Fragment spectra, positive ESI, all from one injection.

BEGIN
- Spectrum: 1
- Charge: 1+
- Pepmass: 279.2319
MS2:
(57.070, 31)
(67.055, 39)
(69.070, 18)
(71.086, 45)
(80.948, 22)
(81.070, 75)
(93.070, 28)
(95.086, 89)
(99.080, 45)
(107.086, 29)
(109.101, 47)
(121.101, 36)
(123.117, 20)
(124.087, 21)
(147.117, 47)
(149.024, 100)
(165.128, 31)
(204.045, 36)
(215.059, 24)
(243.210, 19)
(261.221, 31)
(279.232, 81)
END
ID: Composition C18H31O2+; not identified further. It comes off at 452 s.
Peak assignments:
  279.232 = C18H31O2+ precursor
  261.221 = C18H29O+ loss of H2O
  243.210 = C18H27+ loss of 2 H2O
  165.128 = C11H17O+ loss of C7H14O
  147.117 = C11H15+ loss of C7H16O2
  123.117 = C9H15+ loss of C9H16O2
  121.101 = C9H13+ loss of C9H18O2
  109.101 = C8H13+ loss of C10H18O2
  107.086 = C8H11+ loss of C10H20O2
  99.080 = C6H11O+ loss of C12H20O
  95.086 = C7H11+ loss of C11H20O2
  93.070 = C7H9+ loss of C11H22O2
  81.070 = C6H9+ loss of C12H22O2
  71.086 = C5H11+
  69.070 = C5H9+
  67.055 = C5H7+
  57.070 = C4H9+

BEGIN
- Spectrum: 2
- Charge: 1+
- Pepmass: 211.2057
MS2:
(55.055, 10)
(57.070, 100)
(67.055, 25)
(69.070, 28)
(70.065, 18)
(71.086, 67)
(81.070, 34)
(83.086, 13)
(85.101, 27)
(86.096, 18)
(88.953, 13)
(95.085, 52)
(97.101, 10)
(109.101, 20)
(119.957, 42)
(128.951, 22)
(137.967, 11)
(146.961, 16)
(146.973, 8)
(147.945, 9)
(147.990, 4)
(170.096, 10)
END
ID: Small ions: 109.101 C8H13+, 97.101 C7H13+, 95.085 C7H11+, 85.101 C6H13+, 83.086 C6H11+, 81.070 C6H9+, 71.086 C5H11+, 69.070 C5H9+, 67.055 C5H7+, 57.070 C4H9+, 55.055 C4H7+. Formula: undetermined. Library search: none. It comes off at 459 s.

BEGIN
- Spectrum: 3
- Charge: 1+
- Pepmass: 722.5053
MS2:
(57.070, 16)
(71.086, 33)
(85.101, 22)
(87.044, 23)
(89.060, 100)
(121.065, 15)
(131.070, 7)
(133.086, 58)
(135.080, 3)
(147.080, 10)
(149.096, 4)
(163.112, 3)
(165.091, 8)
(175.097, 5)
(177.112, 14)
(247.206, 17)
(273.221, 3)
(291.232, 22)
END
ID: Tentatively CCCCCCCCCc1ccc(OCCOCCOCCOCCOCCOCCOCCOCCOCCOCCOCCO)cc1 or a related isomer (C37H68O12, [M+NH4]+). Class: Phenol ethers. It comes off at 459 s.
Peak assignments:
  291.232 = C19H31O2+
  247.206 = C17H27O+
  177.112 = C8H17O4+
  175.097 = C8H15O4+
  165.091 = C10H13O2+
  149.096 = C10H13O+
  147.080 = C10H11O+
  133.086 = C6H13O3+
  131.070 = C6H11O3+
  121.065 = C8H9O+
  89.060 = C4H9O2+
  87.044 = C4H7O2+
  85.101 = C6H13+
  71.086 = C5H11+
  57.070 = C4H9+
Structure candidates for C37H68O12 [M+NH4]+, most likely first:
  CCCCCCCCCc1ccc(OCCOCCOCCOCCOCCOCCOCCOCCOCCOCCOCCO)cc1, p=0.37
  CCCCCCC(C)(C)c1ccc(OCCOCCOCCOCCOCCOCCOCCOCCOCCOCCOCCO)cc1, p=0.11
  CCC(C)CCC(CC)c1ccc(OCCOCCOCCOCCOCCOCCOCCOCCOCCOCCOCCO)cc1, p=0.06
  none of these, p=0.46

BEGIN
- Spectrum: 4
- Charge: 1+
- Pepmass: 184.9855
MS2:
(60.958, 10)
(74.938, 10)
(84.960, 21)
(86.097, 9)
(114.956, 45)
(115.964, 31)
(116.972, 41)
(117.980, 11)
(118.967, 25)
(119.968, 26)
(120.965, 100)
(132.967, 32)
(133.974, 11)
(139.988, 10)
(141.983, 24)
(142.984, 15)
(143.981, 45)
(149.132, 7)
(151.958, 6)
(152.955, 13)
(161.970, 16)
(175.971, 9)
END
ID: Likely inorganic or metal-containing ion. It comes off at 460 s.

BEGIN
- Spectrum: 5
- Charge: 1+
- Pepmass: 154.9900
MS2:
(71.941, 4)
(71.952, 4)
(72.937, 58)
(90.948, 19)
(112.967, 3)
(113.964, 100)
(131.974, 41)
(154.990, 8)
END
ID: Likely inorganic or metal-containing ion. It comes off at 457 s.

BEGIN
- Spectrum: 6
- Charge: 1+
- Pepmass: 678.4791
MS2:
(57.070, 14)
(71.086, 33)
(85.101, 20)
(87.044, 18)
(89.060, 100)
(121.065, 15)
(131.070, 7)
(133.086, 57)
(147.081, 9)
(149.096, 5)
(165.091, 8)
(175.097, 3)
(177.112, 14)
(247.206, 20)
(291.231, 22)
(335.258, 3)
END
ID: Tentatively CCCCCCCCCc1ccc(OCCOCCOCCOCCOCCOCCOCCOCCOCCOCCO)cc1 or a related isomer (C35H64O11, [M+NH4]+). It comes off at 460 s.
Peak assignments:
  291.231 = C19H31O2+
  247.206 = C17H27O+
  177.112 = C8H17O4+
  165.091 = C10H13O2+
  149.096 = C10H13O+
  147.081 = C10H11O+
  133.086 = C6H13O3+
  131.070 = C6H11O3+
  121.065 = C8H9O+
  89.060 = C4H9O2+
  87.044 = C4H7O2+
  85.101 = C6H13+
  71.086 = C5H11+
  57.070 = C4H9+
Structure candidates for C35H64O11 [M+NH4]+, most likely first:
  CCCCCCCCCc1ccc(OCCOCCOCCOCCOCCOCCOCCOCCOCCOCCO)cc1, p=0.18
  CCCCCCC(C)(C)c1ccc(OCCOCCOCCOCCOCCOCCOCCOCCOCCOCCO)cc1, p=0.14
  CC(C)CC(C)CC(C)c1ccc(OCCOCCOCCOCCOCCOCCOCCOCCOCCOCCO)cc1, p=0.06
  none of these, p=0.62

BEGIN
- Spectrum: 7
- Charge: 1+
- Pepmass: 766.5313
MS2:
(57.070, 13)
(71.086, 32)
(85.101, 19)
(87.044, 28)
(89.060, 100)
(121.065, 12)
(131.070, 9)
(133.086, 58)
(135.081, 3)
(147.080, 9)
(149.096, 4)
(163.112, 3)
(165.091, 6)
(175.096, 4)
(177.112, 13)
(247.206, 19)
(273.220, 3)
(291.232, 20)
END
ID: Tentatively CCCCCCCCCc1ccc(OCCOCCOCCOCCOCCOCCOCCOCCOCCOCCOCCOCCO)cc1 or a related isomer (C39H72O13, [M+NH4]+). It comes off at 458 s.
Peak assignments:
  291.232 = C19H31O2+
  247.206 = C17H27O+
  177.112 = C8H17O4+
  175.096 = C8H15O4+
  165.091 = C10H13O2+
  149.096 = C10H13O+
  147.080 = C10H11O+
  133.086 = C6H13O3+
  131.070 = C6H11O3+
  121.065 = C8H9O+
  89.060 = C4H9O2+
  87.044 = C4H7O2+
  85.101 = C6H13+
  71.086 = C5H11+
  57.070 = C4H9+
Structure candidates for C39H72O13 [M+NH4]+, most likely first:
  CCCCCCCCCc1ccc(OCCOCCOCCOCCOCCOCCOCCOCCOCCOCCOCCOCCO)cc1, p=0.33
  CCCCCCC(C)(C)c1ccc(OCCOCCOCCOCCOCCOCCOCCOCCOCCOCCOCCOCCO)cc1, p=0.04
  none of these, p=0.63

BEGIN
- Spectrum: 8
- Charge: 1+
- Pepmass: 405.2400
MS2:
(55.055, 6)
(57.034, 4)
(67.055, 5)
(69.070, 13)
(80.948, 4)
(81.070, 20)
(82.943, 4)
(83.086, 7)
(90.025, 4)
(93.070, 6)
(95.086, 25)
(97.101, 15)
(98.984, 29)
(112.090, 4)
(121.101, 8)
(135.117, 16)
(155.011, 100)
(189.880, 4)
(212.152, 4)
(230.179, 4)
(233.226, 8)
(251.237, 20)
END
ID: Ion formula probably C20H38O6P+. It comes off at 452 s.
Peak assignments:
  251.237 = C17H31O+ loss of C3H7O5P
  233.226 = C17H29+ loss of C3H9O6P
  155.011 = C3H8O5P+
  135.117 = C10H15+
  121.101 = C9H13+
  98.984 = H4O4P+
  97.101 = C7H13+
  95.086 = C7H11+
  93.070 = C7H9+
  83.086 = C6H11+
  81.070 = C6H9+
  69.070 = C5H9+
  67.055 = C5H7+
  57.034 = C3H5O+
  55.055 = C4H7+

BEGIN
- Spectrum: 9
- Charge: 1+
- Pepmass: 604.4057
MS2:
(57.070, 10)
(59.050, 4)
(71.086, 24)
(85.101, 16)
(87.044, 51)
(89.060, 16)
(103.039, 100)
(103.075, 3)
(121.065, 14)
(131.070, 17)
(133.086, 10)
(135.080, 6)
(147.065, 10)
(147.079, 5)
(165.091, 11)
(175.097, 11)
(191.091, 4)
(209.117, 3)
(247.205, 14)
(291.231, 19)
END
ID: Tentatively CCCCCCCCCc1ccc(OCCOCCOCCOCCOCCOCCOCCOCC(=O)O)cc1 or a related isomer (C31H54O10, [M+NH4]+). Class: Phenol ethers. It comes off at 460 s.
Peak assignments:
  291.231 = C19H31O2+
  247.205 = C17H27O+
  175.097 = C8H15O4+
  165.091 = C10H13O2+
  147.065 = C6H11O4+
  135.080 = C9H11O+
  133.086 = C6H13O3+
  131.070 = C6H11O3+
  121.065 = C8H9O+
  103.039 = C4H7O3+
  89.060 = C4H9O2+
  87.044 = C4H7O2+
  85.101 = C6H13+
  71.086 = C5H11+
  59.050 = C3H7O+
  57.070 = C4H9+
Structure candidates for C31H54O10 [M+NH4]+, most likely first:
  CCCCCCCCCc1ccc(OCCOCCOCCOCCOCCOCCOCCOCC(=O)O)cc1, p=0.39
  CCC(C)CCC(CC)c1ccc(OCCOCCOCCOCCOCCOCCOCCOCC(=O)O)cc1, p=0.05
  CCCCCCC(C)(C)c1ccc(OCCOCCOCCOCCOCCOCCOCCOCC(=O)O)cc1 (in silico), p=0.03
  none of these, p=0.53

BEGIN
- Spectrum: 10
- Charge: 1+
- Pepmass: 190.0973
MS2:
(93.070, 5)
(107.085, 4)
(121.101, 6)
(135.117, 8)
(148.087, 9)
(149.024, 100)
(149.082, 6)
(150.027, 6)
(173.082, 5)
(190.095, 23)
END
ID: C10H12N3O+; most likely C10H11N3O as [M+H]+. No structure assigned. Some main peaks are unassigned, so the spectrum may be mixed. It comes off at 451 s.

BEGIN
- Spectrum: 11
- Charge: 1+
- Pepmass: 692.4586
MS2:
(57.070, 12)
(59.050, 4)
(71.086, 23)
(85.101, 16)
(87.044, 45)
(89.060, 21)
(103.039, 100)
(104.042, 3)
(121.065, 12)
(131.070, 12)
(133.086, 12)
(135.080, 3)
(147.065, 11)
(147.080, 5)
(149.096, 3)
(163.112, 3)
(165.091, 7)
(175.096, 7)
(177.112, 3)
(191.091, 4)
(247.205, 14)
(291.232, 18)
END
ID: Tentatively CCCCCCCCCc1ccc(OCCOCCOCCOCCOCCOCCOCCOCCOCCOCC(=O)O)cc1 or a related isomer (C35H62O12, [M+NH4]+). It comes off at 460 s.
Peak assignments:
  291.232 = C19H31O2+
  247.205 = C17H27O+
  191.091 = C8H15O5+
  175.096 = C8H15O4+
  165.091 = C10H13O2+
  147.080 = C10H11O+
  147.065 = C6H11O4+
  133.086 = C6H13O3+
  131.070 = C6H11O3+
  121.065 = C8H9O+
  103.039 = C4H7O3+
  89.060 = C4H9O2+
  87.044 = C4H7O2+
  85.101 = C6H13+
  71.086 = C5H11+
  57.070 = C4H9+
Structure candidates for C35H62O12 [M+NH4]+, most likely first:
  CCCCCCCCCc1ccc(OCCOCCOCCOCCOCCOCCOCCOCCOCCOCC(=O)O)cc1, p=0.42
  CCC(C)CCC(CC)c1ccc(OCCOCCOCCOCCOCCOCCOCCOCCOCCOCC(=O)O)cc1, p=0.06
  none of these, p=0.52

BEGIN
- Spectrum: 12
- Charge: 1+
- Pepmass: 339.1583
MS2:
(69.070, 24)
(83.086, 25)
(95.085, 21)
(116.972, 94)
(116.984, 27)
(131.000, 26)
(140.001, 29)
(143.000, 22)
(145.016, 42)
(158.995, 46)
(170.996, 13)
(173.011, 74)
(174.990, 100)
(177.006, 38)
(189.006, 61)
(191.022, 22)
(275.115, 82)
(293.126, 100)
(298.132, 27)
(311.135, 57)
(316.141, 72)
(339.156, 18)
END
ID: Small ions: 95.085 C7H11+, 83.086 C6H11+, 69.070 C5H9+. Formula: undetermined. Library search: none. It comes off at 451 s.

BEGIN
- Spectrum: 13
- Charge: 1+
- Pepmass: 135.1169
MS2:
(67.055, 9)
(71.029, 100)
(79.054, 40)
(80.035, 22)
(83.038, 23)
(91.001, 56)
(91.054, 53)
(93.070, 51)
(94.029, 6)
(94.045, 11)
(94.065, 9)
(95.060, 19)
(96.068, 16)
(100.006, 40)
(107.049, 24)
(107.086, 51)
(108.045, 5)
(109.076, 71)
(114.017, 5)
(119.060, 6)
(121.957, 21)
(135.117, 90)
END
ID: Composition C10H15+; not identified further. It comes off at 453 s.

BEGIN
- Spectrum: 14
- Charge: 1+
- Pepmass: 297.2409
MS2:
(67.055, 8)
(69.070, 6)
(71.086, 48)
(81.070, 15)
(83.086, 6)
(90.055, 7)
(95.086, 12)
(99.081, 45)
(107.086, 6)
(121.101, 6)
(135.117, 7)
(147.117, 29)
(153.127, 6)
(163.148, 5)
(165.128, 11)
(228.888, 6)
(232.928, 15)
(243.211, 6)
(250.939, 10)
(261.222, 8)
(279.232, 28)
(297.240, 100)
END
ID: Small ions: 165.128 C11H17O+, 163.148 C12H19+, 153.127 C10H17O+, 135.117 C10H15+, 121.101 C9H13+, 107.086 C8H11+, 99.081 C6H11O+, 95.086 C7H11+, 90.055 C3H8NO2+, 83.086 C6H11+, 81.070 C6H9+, 71.086 C5H11+, 69.070 C5H9+, 67.055 C5H7+. Formula: undetermined. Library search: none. It comes off at 453 s.

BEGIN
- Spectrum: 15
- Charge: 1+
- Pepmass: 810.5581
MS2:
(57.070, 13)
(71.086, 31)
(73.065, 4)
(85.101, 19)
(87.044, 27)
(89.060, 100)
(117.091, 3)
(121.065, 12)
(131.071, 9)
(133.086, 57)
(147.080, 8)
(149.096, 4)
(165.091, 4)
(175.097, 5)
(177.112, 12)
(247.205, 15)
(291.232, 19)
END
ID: Tentatively CCCCCCCCCc1ccc(OCCOCCOCCOCCOCCOCCOCCOCCOCCOCCOCCOCCOCCO)cc1 or a related isomer (C41H76O14, [M+NH4]+). It comes off at 458 s.
Peak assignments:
  291.232 = C19H31O2+
  247.205 = C17H27O+
  177.112 = C8H17O4+
  175.097 = C8H15O4+
  149.096 = C10H13O+
  147.080 = C10H11O+
  133.086 = C6H13O3+
  131.071 = C6H11O3+
  121.065 = C8H9O+
  89.060 = C4H9O2+
  87.044 = C4H7O2+
  85.101 = C6H13+
  73.065 = C4H9O+
  71.086 = C5H11+
  57.070 = C4H9+
Structure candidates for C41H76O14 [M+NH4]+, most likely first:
  CCCCCCCCCc1ccc(OCCOCCOCCOCCOCCOCCOCCOCCOCCOCCOCCOCCOCCO)cc1, p=0.23
  CCCCCCC(C)(C)c1ccc(OCCOCCOCCOCCOCCOCCOCCOCCOCCOCCOCCOCCOCCO)cc1, p=0.05
  CCC(C)CCC(CC)c1ccc(OCCOCCOCCOCCOCCOCCOCCOCCOCCOCCOCCOCCOCCO)cc1, p=0.05
  CCCCCC(C)(CC)c1ccc(OCCOCCOCCOCCOCCOCCOCCOCCOCCOCCOCCOCCOCCO)cc1, p=0.03
  none of these, p=0.64

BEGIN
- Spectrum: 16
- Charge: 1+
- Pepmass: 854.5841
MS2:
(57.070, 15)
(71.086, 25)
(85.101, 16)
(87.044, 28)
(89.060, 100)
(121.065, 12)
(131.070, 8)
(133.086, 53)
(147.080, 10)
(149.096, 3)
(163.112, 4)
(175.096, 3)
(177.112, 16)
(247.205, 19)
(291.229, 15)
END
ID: Tentatively CCCCCCCCCc1ccc(OCCOCCOCCOCCOCCOCCOCCOCCOCCOCCOCCOCCOCCOCCO)cc1 or a related isomer (C43H80O15, [M+NH4]+). Class: Phenol ethers. It comes off at 458 s.
Peak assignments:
  177.112 = C8H17O4+
  163.112 = C11H15O+
  147.080 = C10H11O+
  133.086 = C6H13O3+
  131.070 = C6H11O3+
  121.065 = C8H9O+
  89.060 = C4H9O2+
  87.044 = C4H7O2+
  85.101 = C6H13+
  71.086 = C5H11+
  57.070 = C4H9+
Structure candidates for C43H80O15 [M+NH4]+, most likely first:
  CCCCCCCCCc1ccc(OCCOCCOCCOCCOCCOCCOCCOCCOCCOCCOCCOCCOCCOCCO)cc1, p=0.33
  CCC(C)CCC(CC)c1ccc(OCCOCCOCCOCCOCCOCCOCCOCCOCCOCCOCCOCCOCCOCCO)cc1, p=0.06
  CCCCCCC(C)(C)c1ccc(OCCOCCOCCOCCOCCOCCOCCOCCOCCOCCOCCOCCOCCOCCO)cc1, p=0.04
  none of these, p=0.57

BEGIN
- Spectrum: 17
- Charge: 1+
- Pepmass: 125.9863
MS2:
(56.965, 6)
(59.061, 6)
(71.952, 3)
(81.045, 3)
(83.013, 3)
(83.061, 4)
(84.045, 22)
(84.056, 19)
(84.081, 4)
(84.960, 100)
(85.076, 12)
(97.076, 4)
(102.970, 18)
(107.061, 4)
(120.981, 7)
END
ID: Formula: undetermined. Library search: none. It comes off at 454 s.

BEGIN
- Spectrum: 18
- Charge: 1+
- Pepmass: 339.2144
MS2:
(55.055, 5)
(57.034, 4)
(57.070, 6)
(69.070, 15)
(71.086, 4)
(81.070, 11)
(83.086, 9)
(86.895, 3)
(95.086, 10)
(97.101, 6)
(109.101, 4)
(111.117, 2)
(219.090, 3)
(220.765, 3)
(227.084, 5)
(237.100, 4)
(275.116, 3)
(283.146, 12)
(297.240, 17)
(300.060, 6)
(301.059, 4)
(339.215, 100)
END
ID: Small ions: 111.117 C8H15+, 109.101 C8H13+, 97.101 C7H13+, 95.086 C7H11+, 83.086 C6H11+, 81.070 C6H9+, 71.086 C5H11+, 69.070 C5H9+, 57.070 C4H9+, 57.034 C3H5O+, 55.055 C4H7+. Formula: undetermined. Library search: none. It comes off at 457 s.

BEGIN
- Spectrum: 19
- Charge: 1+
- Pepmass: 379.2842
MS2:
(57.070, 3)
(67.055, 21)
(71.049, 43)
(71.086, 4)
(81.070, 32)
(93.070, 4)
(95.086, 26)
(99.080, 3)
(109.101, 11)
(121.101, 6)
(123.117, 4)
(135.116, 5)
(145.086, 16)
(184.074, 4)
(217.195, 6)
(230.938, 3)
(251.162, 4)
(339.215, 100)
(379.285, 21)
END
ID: Small ions: 145.086 C7H13O3+, 121.101 C9H13+, 109.101 C8H13+, 95.086 C7H11+, 81.070 C6H9+, 71.049 C4H7O+, 67.055 C5H7+. Formula: undetermined. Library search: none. It comes off at 459 s.

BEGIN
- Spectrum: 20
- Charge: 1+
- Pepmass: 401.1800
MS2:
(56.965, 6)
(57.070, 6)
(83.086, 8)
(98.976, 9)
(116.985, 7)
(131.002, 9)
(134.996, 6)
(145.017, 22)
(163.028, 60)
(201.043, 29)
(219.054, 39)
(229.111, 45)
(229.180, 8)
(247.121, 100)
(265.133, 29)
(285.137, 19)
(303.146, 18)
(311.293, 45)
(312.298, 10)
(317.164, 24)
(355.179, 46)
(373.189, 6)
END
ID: Small ions: 83.086 C6H11+, 57.070 C4H9+. Formula: undetermined. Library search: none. It comes off at 458 s.

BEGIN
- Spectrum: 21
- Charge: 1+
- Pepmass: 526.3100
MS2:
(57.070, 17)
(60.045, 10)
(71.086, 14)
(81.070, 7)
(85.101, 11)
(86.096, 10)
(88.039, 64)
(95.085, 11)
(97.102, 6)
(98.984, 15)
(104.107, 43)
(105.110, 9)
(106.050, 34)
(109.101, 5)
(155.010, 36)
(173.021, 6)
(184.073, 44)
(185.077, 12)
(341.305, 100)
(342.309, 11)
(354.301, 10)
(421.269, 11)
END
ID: Small ions: 109.101 C8H13+, 106.050 C3H8NO3+, 104.107 C5H14NO+, 97.102 C7H13+, 95.085 C7H11+, 88.039 C3H6NO2+, 86.096 C5H12N+, 85.101 C6H13+, 81.070 C6H9+, 71.086 C5H11+, 60.045 C2H6NO+, 57.070 C4H9+. Formula: undetermined. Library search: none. It comes off at 456 s.

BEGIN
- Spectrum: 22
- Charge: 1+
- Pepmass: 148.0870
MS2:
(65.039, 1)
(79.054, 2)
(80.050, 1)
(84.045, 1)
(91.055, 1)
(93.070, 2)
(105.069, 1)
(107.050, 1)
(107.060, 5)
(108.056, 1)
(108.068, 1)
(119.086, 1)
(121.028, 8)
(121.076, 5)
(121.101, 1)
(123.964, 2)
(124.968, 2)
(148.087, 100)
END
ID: Composition C8H10N3+; not identified further. It comes off at 461 s.
Peak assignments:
  148.087 = C8H10N3+ precursor
  121.076 = C7H9N2+ loss of HCN
  108.068 = C6H8N2+•
  108.056 = C5H6N3+ loss of C3H4
  107.060 = C6H7N2+ loss of C2H3N
  93.070 = C7H9+ loss of CHN3
  91.055 = C7H7+ loss of CH3N3
  80.050 = C5H6N+ loss of C3H4N2
  79.054 = C6H7+ loss of C2H3N3
  65.039 = C5H5+ loss of C3H5N3

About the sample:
Organism: Escherichia coli
MS platform: Q Exactive
Preparation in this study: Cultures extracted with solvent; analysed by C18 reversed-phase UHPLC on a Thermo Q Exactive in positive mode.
Study design: Untargeted metabolomics of cheese-associated microbial cultures, including bacterial and fungal isolates grown alone and in co-culture with E. coli strains. The design includes monocultures and pairwise co-cultures plus solvent, wash and standard runs.
Method: C18 RP-UHPLC positive, Q Exactive
Dataset: cheese cultures - Jan 2018
